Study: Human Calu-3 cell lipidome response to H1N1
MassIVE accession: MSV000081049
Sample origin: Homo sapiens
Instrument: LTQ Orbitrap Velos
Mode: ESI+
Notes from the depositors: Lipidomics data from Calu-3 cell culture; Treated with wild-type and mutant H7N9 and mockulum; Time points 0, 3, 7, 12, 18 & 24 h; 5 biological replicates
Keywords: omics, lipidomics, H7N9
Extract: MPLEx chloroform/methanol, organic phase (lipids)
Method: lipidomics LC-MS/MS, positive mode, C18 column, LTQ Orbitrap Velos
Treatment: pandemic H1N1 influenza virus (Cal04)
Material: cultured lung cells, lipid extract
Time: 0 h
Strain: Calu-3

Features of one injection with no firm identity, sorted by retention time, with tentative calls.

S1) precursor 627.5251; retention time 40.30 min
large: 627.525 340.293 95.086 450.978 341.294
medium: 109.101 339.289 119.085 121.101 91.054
Low-mass fragments fit 121.101 C9H13+, 119.085 C9H11+, 109.101 C8H13+, 95.086 C7H11+, 91.054 C7H7+. Often a marker: 91.054 (benzyl or tropylium); isomers are possible. Formula: undetermined. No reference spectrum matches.

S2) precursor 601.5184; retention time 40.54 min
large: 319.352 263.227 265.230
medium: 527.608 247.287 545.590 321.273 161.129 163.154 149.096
Best ion formula, uncertain: C39H69O4+. This scan alone may not settle the call.

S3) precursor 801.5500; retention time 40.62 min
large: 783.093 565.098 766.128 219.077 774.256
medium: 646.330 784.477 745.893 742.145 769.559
Best ion formula, uncertain: C48H73N4O6+. This ion alone may not settle the call. Some main peaks are unassigned, so the spectrum may be mixed.

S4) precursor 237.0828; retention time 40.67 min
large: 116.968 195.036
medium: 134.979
Likely calcium adduct ion: CaC8H21O3S+.

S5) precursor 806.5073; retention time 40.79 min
large: 588.383 370.149 [C18H23N2NaO5+•]
small: 241.119
Ion C48H69N3NaO6+, likely [M+Na]+ of C48H69N3O6; structure open. This scan alone may not settle the call.
Structure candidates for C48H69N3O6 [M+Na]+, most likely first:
Irganox 3114, CC(C)(C)c1cc(Cn2c(=O)n(Cc3cc(C(C)(C)C)c(O)c(C(C)(C)C)c3)c(=O)n(Cc3cc(C(C)(C)C)c(O)c(C(C)(C)C)c3)c2=O)cc(C(C)(C)C)c1O 0.30
none of these 0.70

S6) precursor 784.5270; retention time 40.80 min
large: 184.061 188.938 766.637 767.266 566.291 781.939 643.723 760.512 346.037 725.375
Best ion formula, uncertain: C48H70N3O6+. This ion alone may not settle the call.

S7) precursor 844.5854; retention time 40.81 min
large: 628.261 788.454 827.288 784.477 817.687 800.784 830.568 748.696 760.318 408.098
Best ion formula, uncertain: C49H83NO8P+. Some main peaks are unassigned, so the spectrum may be mixed.

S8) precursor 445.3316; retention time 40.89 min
large: 149.023 [C8H5O3+]
medium: 97.101 [C7H13+] 139.148 [C10H19+]
small: 167.033 [C8H7O4+]
Ion C28H45O4+, likely [M+H]+ of C28H44O4; structure open.
Structure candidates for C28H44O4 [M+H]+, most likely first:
CCCCCCC=CCCOC(=O)c1ccccc1C(=O)OCCCCCCCCCC (in silico) 0.11
none of these 0.89
